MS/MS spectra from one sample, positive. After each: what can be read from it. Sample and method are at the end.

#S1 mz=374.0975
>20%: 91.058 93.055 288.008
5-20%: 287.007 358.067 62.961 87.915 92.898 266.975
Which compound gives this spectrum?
Ranked ion formulas (unconfirmed): C15H18F2N3O4S+ (55% of fragment height). If right, neutral C15H17F2N3O4S, [M+H]+. Under C15H18F2N3O4S+: fragments: 358.067 C14H14F2N3O4S+, 93.055 C3H9O3+, 91.058 C4H11S+. Retention time: 154 s.

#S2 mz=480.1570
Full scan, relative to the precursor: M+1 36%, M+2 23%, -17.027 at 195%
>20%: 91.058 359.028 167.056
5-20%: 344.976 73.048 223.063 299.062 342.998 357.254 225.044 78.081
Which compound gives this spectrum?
Reads as siloxane background ion. (p = 0.95). Retention time: 154 s.

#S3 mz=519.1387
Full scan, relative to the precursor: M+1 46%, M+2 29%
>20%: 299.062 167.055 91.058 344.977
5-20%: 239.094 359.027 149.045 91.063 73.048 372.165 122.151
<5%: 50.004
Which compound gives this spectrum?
Reads as siloxane background ion. (p = 0.95). Retention time: 155 s.

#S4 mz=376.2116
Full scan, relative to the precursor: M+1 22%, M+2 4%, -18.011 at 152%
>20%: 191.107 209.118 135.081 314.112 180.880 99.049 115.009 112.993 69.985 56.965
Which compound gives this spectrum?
Likely Bisphenol A (2,3-dihydroxypropyl) glycidyl ether, CC(C)(c1ccc(OCC(O)CO)cc1)c1ccc(OCC2CO2)cc1 (C21H26O5, [M+NH4]+). A better scan would help confirm this. (p = 0.77). Retention time: 155 s.
Annotated peaks: 135.081 C9H11O+; 191.107 C12H15O2+ (*C(C)(C)c1ccc(OCC2CO2)cc1); 209.118 C12H17O3+ (*C(C)(C)c1ccc(OCC(O)CO)cc1)
Ranked candidates for C21H26O5 [M+NH4]+: 0.77 Bisphenol A (2,3-dihydroxypropyl) glycidyl ether, CC(C)(c1ccc(OCC(O)CO)cc1)c1ccc(OCC2CO2)cc1; 0.09 COC(O)COc1ccc(C(C)(C)c2ccc(OCC3CO3)cc2)cc1; 0.14 not listed

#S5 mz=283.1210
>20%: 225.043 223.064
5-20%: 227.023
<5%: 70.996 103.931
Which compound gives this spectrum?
Reads as siloxane background ion. (p = 0.95). Retention time: 155 s.

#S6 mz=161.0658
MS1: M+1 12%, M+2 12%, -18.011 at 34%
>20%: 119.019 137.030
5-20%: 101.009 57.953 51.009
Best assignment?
Reads as magnesium adduct ion (MgC5H13O4+). (p = 0.81). Retention time: 155 s.

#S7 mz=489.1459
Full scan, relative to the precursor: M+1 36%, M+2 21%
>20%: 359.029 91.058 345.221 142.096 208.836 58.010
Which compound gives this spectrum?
Reads as siloxane background ion. A better scan would help confirm this. (p = 0.93). Retention time: 155 s.

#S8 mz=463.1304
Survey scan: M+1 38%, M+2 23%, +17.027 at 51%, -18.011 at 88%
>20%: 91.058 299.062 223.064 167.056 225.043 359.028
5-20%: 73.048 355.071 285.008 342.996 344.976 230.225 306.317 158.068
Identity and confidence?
Best ion formula, uncertain: C23H22F3N2O3S+. Likely class: Organooxygen compounds. (p = 0.90). Retention time: 156 s.
Annotated peaks: 91.058 C4H11S+; 299.062 C16H13NO3S+•

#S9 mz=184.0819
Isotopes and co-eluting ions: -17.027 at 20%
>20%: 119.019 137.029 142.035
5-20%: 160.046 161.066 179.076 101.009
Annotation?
Reads as magnesium adduct ion (MgC7H14NO3+). (p = 0.67). Retention time: 156 s.

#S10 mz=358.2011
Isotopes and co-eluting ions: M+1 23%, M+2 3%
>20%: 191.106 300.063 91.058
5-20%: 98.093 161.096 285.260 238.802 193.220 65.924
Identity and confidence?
The ion is C21H28NO4+. A better scan would help confirm this. Retention time: 156 s.

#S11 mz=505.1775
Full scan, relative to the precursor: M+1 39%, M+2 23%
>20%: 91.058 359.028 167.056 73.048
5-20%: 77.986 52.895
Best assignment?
Reads as siloxane background ion. (p = 0.95). Retention time: 156 s.

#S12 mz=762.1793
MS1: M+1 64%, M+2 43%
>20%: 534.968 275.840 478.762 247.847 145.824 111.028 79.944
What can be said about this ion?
Reads as siloxane background ion. A better scan would help confirm this. (p = 0.93). Retention time: 156 s.

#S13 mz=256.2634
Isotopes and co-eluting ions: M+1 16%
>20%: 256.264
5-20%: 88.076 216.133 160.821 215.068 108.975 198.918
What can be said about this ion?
Best ion formula, uncertain: C16H34NO+. Retention time: 157 s.

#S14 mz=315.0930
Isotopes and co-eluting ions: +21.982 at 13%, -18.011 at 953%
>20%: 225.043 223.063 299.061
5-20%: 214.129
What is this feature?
Reads as siloxane background ion. (p = 0.95). Retention time: 157 s.

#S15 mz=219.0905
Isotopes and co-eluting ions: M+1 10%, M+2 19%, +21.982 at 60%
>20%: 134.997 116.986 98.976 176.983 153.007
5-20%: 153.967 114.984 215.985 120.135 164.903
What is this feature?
Reads as calcium adduct ion (CaC8H19O4+). (p = 0.91). Retention time: 157 s.

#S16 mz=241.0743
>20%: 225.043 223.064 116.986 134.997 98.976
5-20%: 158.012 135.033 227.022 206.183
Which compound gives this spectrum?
Reads as siloxane background ion. (p = 0.95) The spectrum may be mixed. Retention time: 158 s.

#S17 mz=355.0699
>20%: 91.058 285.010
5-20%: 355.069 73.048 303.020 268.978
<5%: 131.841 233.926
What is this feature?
Reads as siloxane background ion. (p = 0.95). Retention time: 158 s.

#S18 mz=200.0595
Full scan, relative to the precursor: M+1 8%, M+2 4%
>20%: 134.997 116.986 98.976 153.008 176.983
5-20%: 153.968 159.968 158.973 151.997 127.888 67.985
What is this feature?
Reads as calcium adduct ion (CaC8H13N2Na+). (p = 0.68). Retention time: 159 s.

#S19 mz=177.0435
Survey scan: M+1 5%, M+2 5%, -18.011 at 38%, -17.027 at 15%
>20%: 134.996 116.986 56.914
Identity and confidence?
Reads as calcium adduct ion (CaC5H13O4+). A better scan would help confirm this. (p = 0.94). Retention time: 159 s.

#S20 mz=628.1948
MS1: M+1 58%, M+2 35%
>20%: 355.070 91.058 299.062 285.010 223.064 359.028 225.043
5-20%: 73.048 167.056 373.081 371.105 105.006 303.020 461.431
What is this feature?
Reads as siloxane background ion. (p = 0.95). Retention time: 159 s.

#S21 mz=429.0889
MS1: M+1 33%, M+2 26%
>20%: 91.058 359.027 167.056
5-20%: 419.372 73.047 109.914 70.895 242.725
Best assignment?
Reads as siloxane background ion. (p = 0.95). Retention time: 160 s.

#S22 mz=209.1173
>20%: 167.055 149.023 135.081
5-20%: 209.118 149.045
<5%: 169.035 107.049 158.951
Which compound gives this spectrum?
Best ion formula, uncertain: C12H17O3+. Possibly formed in the source. Some main peaks are unassigned, so the spectrum may be mixed. The spectrum may be mixed. Retention time: 160 s.

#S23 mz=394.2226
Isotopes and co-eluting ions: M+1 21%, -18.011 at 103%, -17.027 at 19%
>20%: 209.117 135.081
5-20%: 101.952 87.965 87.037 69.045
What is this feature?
Likely Bisphenol A bis(2,3-dihydroxypropyl) ether, CC(C)(c1ccc(OCC(O)CO)cc1)c1ccc(OCC(O)CO)cc1 (C21H28O6, [M+NH4]+). Likely class: Benzene and substituted derivatives. (p = 0.85). Retention time: 160 s.
Annotated peaks: 135.081 C9H11O+; 209.117 C12H17O3+ (*C(C)(C)c1ccc(OCC(O)CO)cc1)
Ranked candidates for C21H28O6 [M+NH4]+: 0.85 Bisphenol A bis(2,3-dihydroxypropyl) ether, CC(C)(c1ccc(OCC(O)CO)cc1)c1ccc(OCC(O)CO)cc1; 0.15 not listed

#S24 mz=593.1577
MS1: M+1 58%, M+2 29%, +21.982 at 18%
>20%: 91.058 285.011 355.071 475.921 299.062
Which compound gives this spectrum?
Reads as siloxane background ion. (p = 0.95). Retention time: 160 s.

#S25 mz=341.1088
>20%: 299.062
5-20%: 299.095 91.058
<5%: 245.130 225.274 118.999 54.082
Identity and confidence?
Reads as siloxane background ion. (p = 0.95). Retention time: 161 s.

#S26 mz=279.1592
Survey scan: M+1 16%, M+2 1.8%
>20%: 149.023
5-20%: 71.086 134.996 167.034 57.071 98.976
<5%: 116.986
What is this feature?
Tentatively MEHP, CCCCC(CC)COC(=O)c1ccccc1C(=O)O (C16H22O4, [M+H]+). Likely class: Benzene and substituted derivatives. (p = 0.55). Retention time: 161 s.
Annotated peaks: 57.071 C4H9+; 71.086 C5H11+; 149.023 C8H5O3+ loss of C8H18O; 167.034 C8H7O4+ loss of C8H16
Ranked candidates for C16H22O4 [M+H]+: 0.55 MEHP, CCCCC(CC)COC(=O)c1ccccc1C(=O)O; 0.08 Dibutyl phthalate, CCCCOC(=O)c1ccccc1C(=O)OCCCC; 0.06 Octyl hydrogen phthalate, CCCCCCCCOC(=O)c1ccccc1C(=O)O; 0.04 Diisobutyl phthalate, CC(C)COC(=O)c1ccccc1C(=O)OCC(C)C; 0.27 not listed

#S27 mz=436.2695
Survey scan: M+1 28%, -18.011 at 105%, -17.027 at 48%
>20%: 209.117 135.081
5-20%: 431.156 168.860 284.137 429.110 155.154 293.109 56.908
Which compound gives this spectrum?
Best ion formula, uncertain: C24H38NO6+. (p = 0.69). Retention time: 161 s.
Annotated peaks: 135.081 C9H11O+; 209.117 C12H17O3+

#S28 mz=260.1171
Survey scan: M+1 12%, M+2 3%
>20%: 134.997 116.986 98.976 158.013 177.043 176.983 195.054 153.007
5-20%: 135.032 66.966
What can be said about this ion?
Reads as calcium adduct ion (CaC10H22NO4+). (p = 0.93). Retention time: 161 s.

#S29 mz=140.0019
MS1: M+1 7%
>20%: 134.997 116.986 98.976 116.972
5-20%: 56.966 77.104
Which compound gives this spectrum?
Reads as inorganic or metal-containing ion. (p = 0.80). Retention time: 161 s.

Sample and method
Sample origin: Homo sapiens
MS platform: Thermo Scientific Q Exactive Orbitrap
Run details: material: cerebrospinal fluid; time: run-in start (before transplantation); clinical group: secondary progressive multiple sclerosis; method: lipidomics positive mode; treatment: intracerebroventricular transplantation of allogeneic neural stem cells; time group: START
Study: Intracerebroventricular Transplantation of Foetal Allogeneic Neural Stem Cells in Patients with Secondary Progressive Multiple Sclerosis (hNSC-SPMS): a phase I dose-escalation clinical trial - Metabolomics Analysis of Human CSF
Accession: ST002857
